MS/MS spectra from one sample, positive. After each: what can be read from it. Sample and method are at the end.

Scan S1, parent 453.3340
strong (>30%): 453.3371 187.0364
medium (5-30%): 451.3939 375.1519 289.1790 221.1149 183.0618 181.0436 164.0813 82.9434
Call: Fragments with one fitting formula: 164.0813 C8H10N3O+. No formula scored well. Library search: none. Retention time: 14.4 min.

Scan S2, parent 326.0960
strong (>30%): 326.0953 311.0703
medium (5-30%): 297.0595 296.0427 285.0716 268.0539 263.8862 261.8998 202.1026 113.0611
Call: Tentative composition C17H16N3O2S+. A better scan would help confirm this. Retention time: 14.5 min.

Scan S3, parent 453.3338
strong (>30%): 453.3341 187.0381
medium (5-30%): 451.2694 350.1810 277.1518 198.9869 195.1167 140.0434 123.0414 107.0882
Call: Tentative composition C28H46NaO3+. Retention time: 14.4 min.

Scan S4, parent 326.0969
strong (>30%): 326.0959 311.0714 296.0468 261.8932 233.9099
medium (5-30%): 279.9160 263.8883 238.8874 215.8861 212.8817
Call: Tentative composition C17H16N3O2S+. A better scan would help confirm this. Much of the strong signal is not assigned to this ion. Retention time: 14.4 min.

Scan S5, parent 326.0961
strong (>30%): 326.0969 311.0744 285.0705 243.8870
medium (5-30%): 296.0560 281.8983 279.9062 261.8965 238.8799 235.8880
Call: Tentative composition C17H16N3O2S+. A better scan would help confirm this. Much of the strong signal is not assigned to this ion. Retention time: 14.4 min.

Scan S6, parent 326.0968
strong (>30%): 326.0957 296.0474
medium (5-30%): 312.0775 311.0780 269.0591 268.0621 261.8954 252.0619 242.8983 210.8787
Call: Tentative composition C17H16N3O2S+. A better scan would help confirm this. Retention time: 14.4 min.

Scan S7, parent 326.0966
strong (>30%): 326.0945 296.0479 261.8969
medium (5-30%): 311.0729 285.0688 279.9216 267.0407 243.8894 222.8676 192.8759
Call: Tentative composition C17H16N3O2S+. A better scan would help confirm this. Retention time: 14.3 min.

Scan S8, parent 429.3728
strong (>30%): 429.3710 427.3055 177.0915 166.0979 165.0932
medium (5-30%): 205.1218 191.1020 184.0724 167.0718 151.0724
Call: Tentative composition C29H49O2+. Retention time: 14.2 min.

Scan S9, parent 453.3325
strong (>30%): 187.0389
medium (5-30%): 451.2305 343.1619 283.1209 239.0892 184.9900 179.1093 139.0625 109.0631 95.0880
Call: No formula scored well. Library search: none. Retention time: 14.3 min.

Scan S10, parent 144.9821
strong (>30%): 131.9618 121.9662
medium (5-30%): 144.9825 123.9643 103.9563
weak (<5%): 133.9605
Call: Reads as inorganic or metal-containing ion. Retention time: 14.5 min.

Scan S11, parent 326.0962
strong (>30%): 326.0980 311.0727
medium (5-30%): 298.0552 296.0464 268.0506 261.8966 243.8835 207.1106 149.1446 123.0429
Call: Tentative composition C17H16N3O2S+. A better scan would help confirm this. Retention time: 14.4 min.

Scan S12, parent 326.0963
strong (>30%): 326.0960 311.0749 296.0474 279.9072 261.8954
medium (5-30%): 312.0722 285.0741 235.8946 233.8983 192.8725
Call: Tentative composition C17H16N3O2S+. A better scan would help confirm this. Much of the strong signal is not assigned to this ion. Retention time: 14.4 min.

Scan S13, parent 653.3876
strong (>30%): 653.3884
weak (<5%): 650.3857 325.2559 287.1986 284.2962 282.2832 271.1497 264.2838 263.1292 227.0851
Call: Reads as siloxane background ion. A better scan would help confirm this. Retention time: 14.4 min.

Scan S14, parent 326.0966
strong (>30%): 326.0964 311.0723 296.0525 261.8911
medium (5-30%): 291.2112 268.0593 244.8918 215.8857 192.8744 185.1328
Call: Tentative composition C17H16N3O2S+. A better scan would help confirm this. Much of the strong signal is not assigned to this ion. Retention time: 14.3 min.

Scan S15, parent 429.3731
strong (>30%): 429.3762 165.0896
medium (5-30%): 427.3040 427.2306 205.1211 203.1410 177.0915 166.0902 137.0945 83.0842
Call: No formula scored well. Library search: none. Retention time: 14.2 min.

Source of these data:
Organism or sample type: Homo sapiens
Acquired on: maXis 4G
Study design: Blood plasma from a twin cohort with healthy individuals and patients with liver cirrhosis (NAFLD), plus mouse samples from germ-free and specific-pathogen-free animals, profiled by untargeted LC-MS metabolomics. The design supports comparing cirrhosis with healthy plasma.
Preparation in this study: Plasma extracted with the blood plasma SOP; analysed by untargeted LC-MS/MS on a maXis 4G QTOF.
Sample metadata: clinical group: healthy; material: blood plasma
Title: Nobel twin study blood plasma
Repository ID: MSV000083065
